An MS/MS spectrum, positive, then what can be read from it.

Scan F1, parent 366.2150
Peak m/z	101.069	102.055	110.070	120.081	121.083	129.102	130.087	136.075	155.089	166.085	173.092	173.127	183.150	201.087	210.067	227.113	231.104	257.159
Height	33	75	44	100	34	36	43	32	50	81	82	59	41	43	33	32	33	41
By mass alone: 102.055 C4H8NO2+. Retention time: 103 s.

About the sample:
Species: Mus musculus
Acquired on: maXis
Preparation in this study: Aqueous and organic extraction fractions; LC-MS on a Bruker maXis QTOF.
Extract: aqueous
Data set: Mouse dataset
Tags: Mouse
